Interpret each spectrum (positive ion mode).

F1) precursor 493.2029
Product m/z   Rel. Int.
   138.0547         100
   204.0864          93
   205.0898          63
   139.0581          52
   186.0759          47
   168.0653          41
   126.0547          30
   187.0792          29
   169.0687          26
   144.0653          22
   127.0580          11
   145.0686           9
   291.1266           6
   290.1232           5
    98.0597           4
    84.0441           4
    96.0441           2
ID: C20H33N2O12+; most likely C20H32N2O12 as [M+H]+. No structure assigned. Class: Organooxygen compounds. It comes off at 2.4 min.
Peaks:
  126.0547 C6H8NO2+
  138.0547 C7H8NO2+
  144.0653 C6H10NO3+
  168.0653 C8H10NO3+
  186.0759 C8H12NO4+
  204.0864 C8H14NO5+
  290.1232 C12H20NO7+

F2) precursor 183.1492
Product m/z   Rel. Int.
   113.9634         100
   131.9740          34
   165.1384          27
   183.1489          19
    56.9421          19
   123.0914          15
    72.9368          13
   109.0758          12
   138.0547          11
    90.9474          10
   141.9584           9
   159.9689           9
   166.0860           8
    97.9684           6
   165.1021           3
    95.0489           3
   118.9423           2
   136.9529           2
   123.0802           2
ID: Best ion formula, uncertain: C10H19N2O+. Some main peaks are unassigned, so the spectrum may be mixed. It comes off at 2.2 min.

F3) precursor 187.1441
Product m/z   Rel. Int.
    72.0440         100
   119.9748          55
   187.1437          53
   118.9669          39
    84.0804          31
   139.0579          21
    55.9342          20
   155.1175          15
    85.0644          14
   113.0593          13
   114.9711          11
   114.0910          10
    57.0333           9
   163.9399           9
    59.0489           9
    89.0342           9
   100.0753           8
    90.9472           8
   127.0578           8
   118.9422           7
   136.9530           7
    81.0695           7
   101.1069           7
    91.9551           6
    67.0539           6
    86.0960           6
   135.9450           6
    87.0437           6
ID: Best ion formula, uncertain: C9H19N2O2+. It comes off at 2.4 min.
Peaks:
  57.0333 C3H5O+
  59.0489 C3H7O+
  67.0539 C5H7+
  72.0440 C3H6NO+
  81.0695 C6H9+
  84.0804 C5H10N+
  85.0644 C5H9O+
  86.0960 C5H12N+
  87.0437 C4H7O2+
  89.0342 C2H5N2O2+ (C7H14 lost)
  100.0753 C5H10NO+ (C4H9NO lost)
  101.1069 C5H13N2+ (C4H6O2 lost)
  113.0593 C6H9O2+ (C3H10N2 lost)
  114.0910 C6H12NO+ (C3H7NO lost)
  155.1175 C8H15N2O+ (CH4O lost)
  187.1437 C9H19N2O2+ precursor

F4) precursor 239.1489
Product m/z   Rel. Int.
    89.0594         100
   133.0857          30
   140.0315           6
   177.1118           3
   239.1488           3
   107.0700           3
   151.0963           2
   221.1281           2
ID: Likely pentaethylene glycol, OCCOCCOCCOCCOCCO (C10H22O6, [M+H]+). Class: Organooxygen compounds. It comes off at 2.3 min.
Candidates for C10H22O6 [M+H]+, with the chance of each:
  pentaethylene glycol, OCCOCCOCCOCCOCCO (0.84)
  none of these (0.16)
Peaks:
  89.0594 C4H9O2+ from *CCOCCO
  133.0857 C6H13O3+ from *CCOCCOCCO
  239.1488 C10H23O6+ precursor

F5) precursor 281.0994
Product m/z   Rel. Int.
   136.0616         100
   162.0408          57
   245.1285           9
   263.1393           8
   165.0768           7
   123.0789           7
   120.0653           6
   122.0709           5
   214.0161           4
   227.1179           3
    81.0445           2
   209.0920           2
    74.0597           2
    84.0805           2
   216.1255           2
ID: [M+H]+ of C10H12N6O4; best candidate, uncertain: 3-hydroxy-2-(7H-purin-6-ylcarbamoylamino)butanoic acid, CC(O)C(NC(=O)Nc1ncnc2nc[nH]c12)C(=O)O. It comes off at 2.3 min.
Candidates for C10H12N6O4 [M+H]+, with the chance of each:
  3-hydroxy-2-(7H-purin-6-ylcarbamoylamino)butanoic acid, CC(O)C(NC(=O)Nc1ncnc2nc[nH]c12)C(=O)O (0.63)
  none of these (0.37)
Peaks:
  120.0653 C4H10NO3+
  122.0709 C6H8N3+
  136.0616 C5H6N5+
  162.0408 C6H4N5O+
  165.0768 C7H9N4O+

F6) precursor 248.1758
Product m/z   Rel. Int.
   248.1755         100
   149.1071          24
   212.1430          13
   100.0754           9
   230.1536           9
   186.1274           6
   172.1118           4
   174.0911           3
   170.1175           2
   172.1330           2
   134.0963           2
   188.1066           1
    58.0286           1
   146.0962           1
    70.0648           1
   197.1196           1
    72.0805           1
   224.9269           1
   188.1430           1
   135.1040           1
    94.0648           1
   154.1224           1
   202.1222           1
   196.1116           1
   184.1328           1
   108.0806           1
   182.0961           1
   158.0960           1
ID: Best ion formula, uncertain: C14H22N3O+. This ion alone may not settle the call. It comes off at 2.3 min.
Peaks:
  58.0286 C2H4NO+
  70.0648 C4H8N+
  72.0805 C4H10N+
  100.0754 C5H10NO+
  134.0963 C9H12N+
  146.0962 C10H12N+
  149.1071 C9H13N2+ (C5H9NO lost)
  172.1118 C12H14N+ (C2H8N2O lost)
  174.0911 C11H12NO+ (C3H10N2 lost)
  186.1274 C13H16N+ (CH6N2O lost)
  188.1066 C12H14NO+ (C2H8N2 lost)
  188.1430 C13H18N+ (CH4N2O lost)
  248.1755 C14H22N3O+ precursor

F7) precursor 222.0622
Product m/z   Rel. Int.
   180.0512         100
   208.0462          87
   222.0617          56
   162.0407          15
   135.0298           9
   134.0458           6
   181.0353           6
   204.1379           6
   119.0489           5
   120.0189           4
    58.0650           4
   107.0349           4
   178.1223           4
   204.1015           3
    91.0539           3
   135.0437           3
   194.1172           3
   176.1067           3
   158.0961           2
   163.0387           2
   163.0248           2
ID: [M+H]+ of C8H7N5O3; a weak lead is COC(=O)c1cnc2nc(N)[nH]c(=O)c2n1 or something close to it. Class: Pteridines and derivatives. It comes off at 2.3 min.
Candidates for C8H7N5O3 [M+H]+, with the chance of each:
  COC(=O)c1cnc2nc(N)[nH]c(=O)c2n1 (0.33)
  none of these (0.67)
Peaks:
  107.0349 C4H3N4+
  134.0458 C5H4N5+ (C3H4O3 lost)
  135.0298 C5H3N4O+ (C3H5NO2 lost)
  162.0407 C6H4N5O+ (C2H4O2 lost)
  180.0512 C6H6N5O2+ (C2H2O lost)
  181.0353 C6H5N4O3+ (C2H3N lost)
  208.0462 C7H6N5O3+ (CH2 lost)
  222.0617 C8H8N5O3+ precursor

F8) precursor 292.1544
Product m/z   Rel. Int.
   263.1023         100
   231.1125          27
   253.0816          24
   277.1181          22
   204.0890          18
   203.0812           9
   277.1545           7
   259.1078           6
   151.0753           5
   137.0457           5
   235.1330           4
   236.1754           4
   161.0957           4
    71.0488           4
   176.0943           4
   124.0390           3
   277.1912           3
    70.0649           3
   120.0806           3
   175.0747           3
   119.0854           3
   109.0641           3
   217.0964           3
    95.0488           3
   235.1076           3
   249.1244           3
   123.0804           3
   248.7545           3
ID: Best ion formula, uncertain: C16H22NO4+. A better scan would help confirm this. Some main peaks are unassigned, so the spectrum may be mixed. It comes off at 2.4 min.

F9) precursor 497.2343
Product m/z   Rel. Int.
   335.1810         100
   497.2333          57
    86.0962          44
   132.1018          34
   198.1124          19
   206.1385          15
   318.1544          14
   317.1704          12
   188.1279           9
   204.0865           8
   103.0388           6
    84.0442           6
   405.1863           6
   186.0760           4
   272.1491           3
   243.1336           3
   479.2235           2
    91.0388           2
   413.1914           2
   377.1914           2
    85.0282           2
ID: C20H37N2O12+; most likely C20H36N2O12 as [M+H]+. No structure assigned. It comes off at 2.2 min.
Peaks:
  84.0442 C4H6NO+
  86.0962 C5H12N+
  103.0388 C4H7O3+
  132.1018 C6H14NO2+
  188.1279 C9H18NO3+
  198.1124 C10H16NO3+
  204.0865 C8H14NO5+
  206.1385 C9H20NO4+
  317.1704 C14H25N2O6+
  318.1544 C14H24NO7+
  335.1810 C14H27N2O7+
  405.1863 C17H29N2O9+ (C3H8O3 lost)
  497.2333 C20H37N2O12+ precursor

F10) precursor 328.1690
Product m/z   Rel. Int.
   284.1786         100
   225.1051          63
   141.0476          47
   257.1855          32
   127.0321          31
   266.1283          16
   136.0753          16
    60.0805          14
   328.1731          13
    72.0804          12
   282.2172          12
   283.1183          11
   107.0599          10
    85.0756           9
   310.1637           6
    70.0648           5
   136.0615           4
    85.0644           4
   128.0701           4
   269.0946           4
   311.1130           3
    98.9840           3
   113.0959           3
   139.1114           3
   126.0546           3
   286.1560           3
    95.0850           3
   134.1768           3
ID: Mass differences fit CO2 to 284.1786. Formula candidates: C15H26N3O3S+ 0.64. The first would be C15H25N3O3S as [M+H]+. Assuming C15H26N3O3S+: main product ions: 284.1786 C14H26N3OS+, 257.1855 C13H25N2O3+, 225.1051 C11H17N2OS+, 141.0476 C6H9N2S+, 136.0753 C8H10NO+, 127.0321 C5H7N2S+, 107.0599 C6H7N2+, 85.0756 C4H9N2+, 72.0804 C4H10N+, 70.0648 C4H8N+, 60.0805 C3H10N+. It comes off at 2.3 min.

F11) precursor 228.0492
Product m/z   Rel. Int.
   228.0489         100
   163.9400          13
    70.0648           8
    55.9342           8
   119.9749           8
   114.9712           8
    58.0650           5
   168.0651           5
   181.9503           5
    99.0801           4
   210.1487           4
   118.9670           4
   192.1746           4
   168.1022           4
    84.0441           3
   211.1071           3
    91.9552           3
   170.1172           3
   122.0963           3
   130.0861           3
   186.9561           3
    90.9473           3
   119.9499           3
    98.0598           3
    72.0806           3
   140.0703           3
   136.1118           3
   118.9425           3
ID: Composition C8H7N5NaO2+; not identified further. This ion alone may not settle the call. It comes off at 2.2 min.

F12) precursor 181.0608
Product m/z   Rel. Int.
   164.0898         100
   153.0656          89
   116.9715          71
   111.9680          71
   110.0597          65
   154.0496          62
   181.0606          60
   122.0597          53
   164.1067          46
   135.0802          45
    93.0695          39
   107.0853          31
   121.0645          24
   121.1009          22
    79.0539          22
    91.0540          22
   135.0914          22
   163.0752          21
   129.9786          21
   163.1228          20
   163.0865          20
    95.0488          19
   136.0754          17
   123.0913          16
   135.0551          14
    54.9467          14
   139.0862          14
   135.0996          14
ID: C8H9N2O3+; most likely C8H8N2O3 as [M+H]+. No structure assigned. It comes off at 2.3 min.

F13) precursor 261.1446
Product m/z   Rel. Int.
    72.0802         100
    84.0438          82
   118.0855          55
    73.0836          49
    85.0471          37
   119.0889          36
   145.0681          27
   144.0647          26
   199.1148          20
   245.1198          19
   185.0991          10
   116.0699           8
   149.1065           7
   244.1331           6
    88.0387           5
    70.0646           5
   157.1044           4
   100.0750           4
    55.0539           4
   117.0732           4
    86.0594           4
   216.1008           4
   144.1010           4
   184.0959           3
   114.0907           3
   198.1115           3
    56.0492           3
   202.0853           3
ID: C11H21N2O5+; most likely C11H20N2O5 as [M+H]+. No structure assigned. Class: Carboxylic acids and derivatives. It comes off at 2.0 min.
Peaks:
  70.0646 C4H8N+
  72.0802 C4H10N+
  84.0438 C4H6NO+
  88.0387 C3H6NO2+
  100.0750 C5H10NO+
  116.0699 C5H10NO2+
  118.0855 C5H12NO2+
  144.0647 C6H10NO3+
  149.1065 C9H13N2+

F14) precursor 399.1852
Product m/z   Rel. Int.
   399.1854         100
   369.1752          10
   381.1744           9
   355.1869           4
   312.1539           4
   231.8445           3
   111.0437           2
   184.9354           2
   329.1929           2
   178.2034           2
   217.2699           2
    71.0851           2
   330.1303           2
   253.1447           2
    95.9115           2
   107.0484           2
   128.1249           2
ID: Mass differences fit H2O to 381.1744. Fragments with one fitting formula: 111.0437 C6H7O2+, 71.0851 C5H11+. It comes off at 2.4 min.

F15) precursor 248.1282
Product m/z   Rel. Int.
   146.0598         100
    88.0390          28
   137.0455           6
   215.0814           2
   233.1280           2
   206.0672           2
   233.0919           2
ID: C14H18NO3+; most likely C14H17NO3 as [M+H]+. No structure assigned. It comes off at 2.2 min.
Peaks:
  88.0390 C3H6NO2+
  146.0598 C9H8NO+

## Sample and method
MS platform: Orbitrap Fusion Lumos
Method: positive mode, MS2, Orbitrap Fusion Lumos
Material: algal extract
Title: DOM LCMS-Interlab Study 2021 Lab5, version 2
